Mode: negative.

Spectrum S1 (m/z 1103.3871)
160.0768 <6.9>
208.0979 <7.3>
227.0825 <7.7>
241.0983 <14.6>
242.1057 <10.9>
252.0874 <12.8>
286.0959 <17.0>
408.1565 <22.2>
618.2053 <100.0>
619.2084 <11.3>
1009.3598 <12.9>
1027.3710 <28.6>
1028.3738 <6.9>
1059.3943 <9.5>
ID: No confident formula. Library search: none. Collision energy 27.5.

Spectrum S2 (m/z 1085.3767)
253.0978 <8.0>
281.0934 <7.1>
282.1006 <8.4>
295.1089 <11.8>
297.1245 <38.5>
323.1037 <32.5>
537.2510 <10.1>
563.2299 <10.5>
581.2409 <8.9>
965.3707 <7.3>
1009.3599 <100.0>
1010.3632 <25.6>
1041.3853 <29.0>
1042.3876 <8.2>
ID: No confident formula. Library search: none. Collision energy 27.5.

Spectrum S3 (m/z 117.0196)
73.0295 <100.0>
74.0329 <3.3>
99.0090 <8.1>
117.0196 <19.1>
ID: Likely Succinic acid, O=C(O)CCC(=O)O (C4H6O4, [M-H]-). Collision energy 27.5.
Possible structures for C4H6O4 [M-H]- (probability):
Succinic acid, O=C(O)CCC(=O)O, p=0.73
none of these, p=0.27
Assigned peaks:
m/z 73.0295 C3H5O2- (loss of CO2)
m/z 99.0090 C4H3O3- (loss of H2O)
m/z 117.0196 C4H5O4- precursor

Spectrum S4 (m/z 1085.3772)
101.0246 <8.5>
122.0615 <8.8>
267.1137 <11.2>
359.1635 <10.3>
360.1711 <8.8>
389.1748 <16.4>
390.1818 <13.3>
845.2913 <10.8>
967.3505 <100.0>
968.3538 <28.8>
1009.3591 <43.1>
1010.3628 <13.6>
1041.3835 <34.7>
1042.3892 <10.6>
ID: By mass alone: 122.0615 C7H8NO-, 101.0246 C4H5O3-. No confident formula. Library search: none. Collision energy 27.5.

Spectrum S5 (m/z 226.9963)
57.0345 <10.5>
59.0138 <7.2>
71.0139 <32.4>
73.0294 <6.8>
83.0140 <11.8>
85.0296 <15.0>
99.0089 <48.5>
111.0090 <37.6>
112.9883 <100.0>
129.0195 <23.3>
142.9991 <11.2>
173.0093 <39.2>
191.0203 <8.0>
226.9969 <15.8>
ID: Ion C6H8ClO7-, likely [M-H]- of C6H9ClO7; structure open. Collision energy 27.5.
Possible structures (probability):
O=C1OC(C(O)CO)C2(O)OC12O as [M+Cl]-, p=0.08
5-[(1S)-1,2-dihydroxyethyl]-4-hydroperoxyoxolane-2,3-dione, O=C1OC(C(O)CO)C(OO)C1=O as [M+Cl]-, p=0.07
5-[(1S)-1,2-dihydroxyethyl]-3,3-dihydroxyoxolane-2,4-dione, O=C1OC(C(O)CO)C(=O)C1(O)O as [M+Cl]-, p=0.06
O=C(O)C(O)C(O)C(Cl)C(O)C(=O)O as [M-H]- (in silico), p=0.04
none of these, p=0.75
Assigned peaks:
m/z 57.0345 C3H5O-
m/z 59.0138 C2H3O2-
m/z 71.0139 C3H3O2-
m/z 73.0294 C3H5O2-
m/z 83.0140 C4H3O2-
m/z 85.0296 C4H5O2-
m/z 99.0089 C4H3O3-
m/z 111.0090 C5H3O3-
m/z 112.9883 C4HO4-
m/z 129.0195 C5H5O4- (loss of CH3ClO3)
m/z 142.9991 C5H3O5- (loss of CH5ClO2)
m/z 173.0093 C6H5O6- (loss of H3ClO)
m/z 191.0203 C6H7O7- (loss of HCl)
m/z 226.9969 C6H8ClO7- precursor

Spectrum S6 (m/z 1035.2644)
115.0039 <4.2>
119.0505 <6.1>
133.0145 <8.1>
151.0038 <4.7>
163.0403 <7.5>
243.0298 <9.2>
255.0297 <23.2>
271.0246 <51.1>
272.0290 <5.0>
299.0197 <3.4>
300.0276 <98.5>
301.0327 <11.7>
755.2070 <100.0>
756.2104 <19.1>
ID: Best ion formula, uncertain: C46H51O27-. Collision energy 27.5.
Assigned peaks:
m/z 115.0039 C4H3O4-
m/z 119.0505 C8H7O-
m/z 133.0145 C4H5O5-
m/z 163.0403 C9H7O3-
m/z 243.0298 C13H7O5-
m/z 300.0276 C15H8O7-•
m/z 755.2070 C33H39O20-

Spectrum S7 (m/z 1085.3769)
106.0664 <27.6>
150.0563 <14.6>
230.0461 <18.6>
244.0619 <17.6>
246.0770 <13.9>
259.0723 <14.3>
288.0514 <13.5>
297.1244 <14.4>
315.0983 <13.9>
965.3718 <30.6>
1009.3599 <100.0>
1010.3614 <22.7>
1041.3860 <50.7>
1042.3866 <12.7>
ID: Losses from the precursor: CO2 to 1041.3860. By mass alone: 106.0664 C7H8N-. No confident formula. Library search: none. Collision energy 27.5.

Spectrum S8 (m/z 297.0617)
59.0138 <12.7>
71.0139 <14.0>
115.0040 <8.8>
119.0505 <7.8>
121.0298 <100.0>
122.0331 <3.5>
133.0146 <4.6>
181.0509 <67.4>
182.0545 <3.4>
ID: Tentatively 2-[3-(3,4-dihydroxyphenyl)propanoyloxy]butanedioic acid, O=C(O)CC(OC(=O)CCc1ccc(O)c(O)c1)C(=O)O (C13H14O8, [M-H]-). Collision energy 27.5.
Possible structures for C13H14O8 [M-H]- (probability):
2-[3-(3,4-dihydroxyphenyl)propanoyloxy]butanedioic acid, O=C(O)CC(OC(=O)CCc1ccc(O)c(O)c1)C(=O)O, p=0.61
none of these, p=0.39
Assigned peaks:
m/z 59.0138 C2H3O2-
m/z 71.0139 C3H3O2-
m/z 115.0040 C4H3O4-
m/z 119.0505 C8H7O-
m/z 121.0298 C7H5O2-
m/z 133.0146 C4H5O5-
m/z 181.0509 C9H9O4-

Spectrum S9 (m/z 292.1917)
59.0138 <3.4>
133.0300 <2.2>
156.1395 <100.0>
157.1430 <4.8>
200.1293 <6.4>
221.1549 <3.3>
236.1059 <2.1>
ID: Likely Nonivamide, CCCCCCCCC(=O)NCc1ccc(O)c(OC)c1 (C17H27NO3, [M-H]-). Collision energy 27.5.
Possible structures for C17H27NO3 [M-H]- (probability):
Nonivamide, CCCCCCCCC(=O)NCc1ccc(O)c(OC)c1, p=0.74
Nordihydrocapsaicin, COc1cc(CNC(=O)CCCCCC(C)C)ccc1O, p=0.16
none of these, p=0.10
Assigned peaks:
m/z 156.1395 C9H18NO-
m/z 200.1293 C10H18NO3- (loss of C7H8)

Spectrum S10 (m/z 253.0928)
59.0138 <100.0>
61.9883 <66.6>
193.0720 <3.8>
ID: Best ion formula, uncertain: C9H17O8-. Collision energy 27.5.
Assigned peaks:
m/z 59.0138 C2H3O2-

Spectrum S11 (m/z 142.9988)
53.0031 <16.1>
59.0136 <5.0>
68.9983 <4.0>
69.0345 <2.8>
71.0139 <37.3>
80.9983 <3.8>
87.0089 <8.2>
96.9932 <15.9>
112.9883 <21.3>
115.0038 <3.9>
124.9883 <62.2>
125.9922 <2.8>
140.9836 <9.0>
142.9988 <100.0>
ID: Best ion formula, uncertain: C5H3O5-. The call may need more than this one scan. Collision energy 27.5.
Assigned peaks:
m/z 53.0031 C3HO- (loss of C2H2O4)
m/z 59.0136 C2H3O2- (loss of C3O3)
m/z 68.9983 C3HO2- (loss of C2H2O3)
m/z 71.0139 C3H3O2- (loss of C2O3)
m/z 80.9983 C4HO2- (loss of CH2O3)
m/z 87.0089 C3H3O3- (loss of C2O2)
m/z 96.9932 C4HO3- (loss of CH2O2)
m/z 112.9883 C4HO4- (loss of CH2O)
m/z 115.0038 C4H3O4- (loss of CO)
m/z 142.9988 C5H3O5- precursor

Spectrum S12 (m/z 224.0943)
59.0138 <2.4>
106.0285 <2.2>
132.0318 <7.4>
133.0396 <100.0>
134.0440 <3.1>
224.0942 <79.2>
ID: [M-H]- of C12H11N5; a weak lead is N-Benzyladenine, c1ccc(CNc2ncnc3nc[nH]c23)cc1 or something close to it. Likely class: Imidazopyrimidines. Collision energy 27.5.
Possible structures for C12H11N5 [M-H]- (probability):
N-Benzyladenine, c1ccc(CNc2ncnc3nc[nH]c23)cc1, p=0.45
N-benzylpurin-5-amine, C1=NC=NC2=NC=NC12NCc1ccccc1, p=0.28
3-benzyl-7H-purin-2-imine, N=c1ncc2[nH]cnc2n1Cc1ccccc1, p=0.07
none of these, p=0.20
Assigned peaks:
m/z 133.0396 C5H3N5-•
m/z 224.0942 C12H10N5- precursor

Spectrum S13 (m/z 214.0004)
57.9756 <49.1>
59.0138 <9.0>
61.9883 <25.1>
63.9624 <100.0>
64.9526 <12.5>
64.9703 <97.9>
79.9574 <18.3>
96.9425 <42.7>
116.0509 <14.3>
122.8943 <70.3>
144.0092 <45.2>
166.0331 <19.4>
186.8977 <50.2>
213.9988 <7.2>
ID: By mass alone: 59.0138 C2H3O2-. No confident formula. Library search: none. Collision energy 27.5.

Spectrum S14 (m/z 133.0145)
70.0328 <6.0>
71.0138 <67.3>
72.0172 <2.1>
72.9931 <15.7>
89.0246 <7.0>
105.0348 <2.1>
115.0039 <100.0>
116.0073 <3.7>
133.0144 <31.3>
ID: Best ion formula, uncertain: C4H5O5-. The call may need more than this one scan. Collision energy 27.5.
Assigned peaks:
m/z 71.0138 C3H3O2- (loss of CH2O3)
m/z 72.9931 C2HO3- (loss of C2H4O2)
m/z 89.0246 C3H5O3- (loss of CO2)
m/z 115.0039 C4H3O4- (loss of H2O)
m/z 133.0144 C4H5O5- precursor

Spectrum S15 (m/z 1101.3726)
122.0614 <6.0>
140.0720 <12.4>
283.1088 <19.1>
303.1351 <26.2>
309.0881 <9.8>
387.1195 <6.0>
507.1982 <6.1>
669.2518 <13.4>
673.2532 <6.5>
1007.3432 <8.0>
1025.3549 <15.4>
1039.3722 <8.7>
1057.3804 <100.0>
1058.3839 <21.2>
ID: By mass alone: 140.0720 C7H10NO2-, 122.0614 C7H8NO-. No confident formula. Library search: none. Collision energy 27.5.

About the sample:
Species named by the depositors: Carica papaya
Acquired on: Q Exactive
Dataset: Reference metabolome of Carica papaya, several tissues, redundant spectra removed
